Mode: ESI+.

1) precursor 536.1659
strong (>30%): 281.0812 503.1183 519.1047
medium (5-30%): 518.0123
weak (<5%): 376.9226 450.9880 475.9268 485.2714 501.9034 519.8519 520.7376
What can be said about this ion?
Reads as siloxane background ion. A better scan would help confirm this. Eluted at 0.1 min.

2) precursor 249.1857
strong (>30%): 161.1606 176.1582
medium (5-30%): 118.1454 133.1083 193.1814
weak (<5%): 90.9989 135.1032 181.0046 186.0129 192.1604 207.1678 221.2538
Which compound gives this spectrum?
Ion formula probably C16H25O2+. A better scan would help confirm this. Some main peaks are unassigned, so the spectrum may be mixed. Eluted at 0.5 min.

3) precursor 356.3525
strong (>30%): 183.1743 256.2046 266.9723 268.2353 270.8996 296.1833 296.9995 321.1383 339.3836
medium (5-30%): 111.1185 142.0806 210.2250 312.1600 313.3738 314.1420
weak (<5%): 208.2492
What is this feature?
Ion formula C22H46NO2+; adduct and structure open. Some main peaks are unassigned, so the spectrum may be mixed. Eluted at 0.0 min.

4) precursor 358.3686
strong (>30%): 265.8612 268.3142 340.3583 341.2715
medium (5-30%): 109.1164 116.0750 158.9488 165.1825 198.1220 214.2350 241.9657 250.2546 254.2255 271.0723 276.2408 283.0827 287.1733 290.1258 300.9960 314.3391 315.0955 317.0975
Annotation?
Ion formula probably C22H48NO2+. Some main peaks are unassigned, so the spectrum may be mixed. Eluted at 0.2 min.

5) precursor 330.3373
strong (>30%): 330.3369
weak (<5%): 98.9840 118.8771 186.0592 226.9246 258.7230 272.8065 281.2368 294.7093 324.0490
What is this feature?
Ion formula probably C20H44NO2+. A better scan would help confirm this. Eluted at 0.1 min.

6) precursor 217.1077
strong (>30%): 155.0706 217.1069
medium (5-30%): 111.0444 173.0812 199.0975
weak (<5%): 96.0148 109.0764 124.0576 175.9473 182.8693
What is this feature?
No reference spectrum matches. Tentative formulas, best first: C10H17O5+ 0.66. The first would be C10H16O5 as [M+H]+. If C10H17O5+: fragment formulas: 173.0812 C8H13O4+, 155.0706 C8H11O3+. Neutral losses: H2O to 199.0975. Eluted at 0.4 min.

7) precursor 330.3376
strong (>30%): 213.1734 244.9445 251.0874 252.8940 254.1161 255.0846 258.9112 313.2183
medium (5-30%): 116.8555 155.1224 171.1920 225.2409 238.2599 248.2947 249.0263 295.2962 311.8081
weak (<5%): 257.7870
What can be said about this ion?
Ion formula probably C20H44NO2+. A better scan would help confirm this. Some main peaks are unassigned, so the spectrum may be mixed. Eluted at 0.4 min.

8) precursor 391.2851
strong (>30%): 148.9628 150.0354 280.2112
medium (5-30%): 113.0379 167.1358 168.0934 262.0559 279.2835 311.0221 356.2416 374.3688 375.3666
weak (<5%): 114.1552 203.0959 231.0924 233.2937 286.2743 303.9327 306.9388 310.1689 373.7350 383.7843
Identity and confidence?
Ion formula probably C24H39O4+. A better scan would help confirm this. Some main peaks are unassigned, so the spectrum may be mixed. Eluted at 0.4 min.

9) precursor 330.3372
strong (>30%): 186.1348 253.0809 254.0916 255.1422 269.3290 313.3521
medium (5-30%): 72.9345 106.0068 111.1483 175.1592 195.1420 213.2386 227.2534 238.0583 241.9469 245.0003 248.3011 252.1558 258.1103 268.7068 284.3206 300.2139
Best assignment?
Ion formula probably C20H44NO2+. Some main peaks are unassigned, so the spectrum may be mixed. Eluted at 0.3 min.

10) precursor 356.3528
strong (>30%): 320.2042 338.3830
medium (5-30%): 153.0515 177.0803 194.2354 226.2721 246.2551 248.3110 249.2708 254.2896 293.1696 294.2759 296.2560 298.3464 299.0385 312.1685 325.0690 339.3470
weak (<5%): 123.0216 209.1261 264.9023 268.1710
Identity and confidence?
Ion formula probably C22H46NO2+. Some main peaks are unassigned, so the spectrum may be mixed. Eluted at 0.2 min.

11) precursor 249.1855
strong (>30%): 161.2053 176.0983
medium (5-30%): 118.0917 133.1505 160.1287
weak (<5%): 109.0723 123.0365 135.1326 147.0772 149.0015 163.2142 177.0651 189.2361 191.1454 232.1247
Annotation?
Ion formula probably C16H25O2+. A better scan would help confirm this. Some main peaks are unassigned, so the spectrum may be mixed. Eluted at 0.3 min.

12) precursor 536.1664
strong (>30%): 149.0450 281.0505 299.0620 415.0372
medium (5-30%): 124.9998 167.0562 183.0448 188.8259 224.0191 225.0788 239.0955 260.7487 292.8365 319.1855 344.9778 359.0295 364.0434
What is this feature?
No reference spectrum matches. No confident formula. Low-mass fragments fit 167.0562 C6H7N4O2+, 149.0450 C5H9O5+. Eluted at 0.5 min.

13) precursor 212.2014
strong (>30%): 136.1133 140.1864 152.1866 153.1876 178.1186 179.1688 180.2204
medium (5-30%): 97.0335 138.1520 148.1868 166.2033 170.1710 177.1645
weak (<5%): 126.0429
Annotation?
Ion formula probably C13H26NO+. A better scan would help confirm this. Some main peaks are unassigned, so the spectrum may be mixed. Eluted at 0.3 min.

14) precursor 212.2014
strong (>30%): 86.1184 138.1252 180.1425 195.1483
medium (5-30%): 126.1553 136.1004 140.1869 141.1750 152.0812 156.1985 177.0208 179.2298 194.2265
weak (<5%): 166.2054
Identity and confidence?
Ion formula probably C13H26NO+. A better scan would help confirm this. Some main peaks are unassigned, so the spectrum may be mixed. Eluted at 0.4 min.

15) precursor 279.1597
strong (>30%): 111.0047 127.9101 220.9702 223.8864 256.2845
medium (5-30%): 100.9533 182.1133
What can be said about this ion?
Ion formula probably C16H23O4+. A better scan would help confirm this. Eluted at 0.3 min.

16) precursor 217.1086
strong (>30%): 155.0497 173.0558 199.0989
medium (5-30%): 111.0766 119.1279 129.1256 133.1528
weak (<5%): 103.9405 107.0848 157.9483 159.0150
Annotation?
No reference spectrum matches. No confident formula. Neutral losses: H2O to 199.0989. Eluted at 0.2 min.

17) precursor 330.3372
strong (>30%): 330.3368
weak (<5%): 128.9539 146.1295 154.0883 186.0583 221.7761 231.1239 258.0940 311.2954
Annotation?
Ion formula probably C20H44NO2+. Eluted at 0.3 min.

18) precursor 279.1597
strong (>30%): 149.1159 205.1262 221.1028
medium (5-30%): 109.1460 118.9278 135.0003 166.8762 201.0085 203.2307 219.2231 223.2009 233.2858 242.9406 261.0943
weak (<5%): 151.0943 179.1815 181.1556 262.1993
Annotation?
Ion formula probably C16H23O4+. A better scan would help confirm this. Some main peaks are unassigned, so the spectrum may be mixed. Eluted at 0.3 min.

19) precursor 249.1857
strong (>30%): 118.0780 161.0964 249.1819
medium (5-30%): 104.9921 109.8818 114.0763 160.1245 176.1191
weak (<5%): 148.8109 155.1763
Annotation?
Ion formula probably C16H25O2+. A better scan would help confirm this. Eluted at 0.4 min.
Chance of each structure for C16H24O2 [M+H]+: Phenethyl octanoate, CCCCCCCC(=O)OCCc1ccccc1 (0.10) | not listed (0.90)

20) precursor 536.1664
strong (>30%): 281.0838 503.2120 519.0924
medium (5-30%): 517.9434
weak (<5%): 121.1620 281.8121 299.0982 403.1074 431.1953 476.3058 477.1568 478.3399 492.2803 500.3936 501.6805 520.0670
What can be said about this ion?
Reads as siloxane background ion. A better scan would help confirm this. Eluted at 0.3 min.

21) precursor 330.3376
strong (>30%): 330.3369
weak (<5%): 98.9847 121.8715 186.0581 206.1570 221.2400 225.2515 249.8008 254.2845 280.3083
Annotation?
Ion formula probably C20H44NO2+. A better scan would help confirm this. Eluted at 0.4 min.

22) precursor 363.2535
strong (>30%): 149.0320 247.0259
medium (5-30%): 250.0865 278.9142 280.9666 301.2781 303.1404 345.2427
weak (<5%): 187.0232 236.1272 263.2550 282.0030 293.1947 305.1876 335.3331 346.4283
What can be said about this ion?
Ion formula probably C22H35O4+. A better scan would help confirm this. Some main peaks are unassigned, so the spectrum may be mixed. Eluted at 0.1 min.

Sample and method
Sample origin: Homo sapiens
MS platform: LTQ Orbitrap Velos
Preparation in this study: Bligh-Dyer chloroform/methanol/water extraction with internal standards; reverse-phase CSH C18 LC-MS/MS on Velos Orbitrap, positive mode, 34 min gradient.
Strain: HEK293T
Material: cells
Time: 48 h
Title: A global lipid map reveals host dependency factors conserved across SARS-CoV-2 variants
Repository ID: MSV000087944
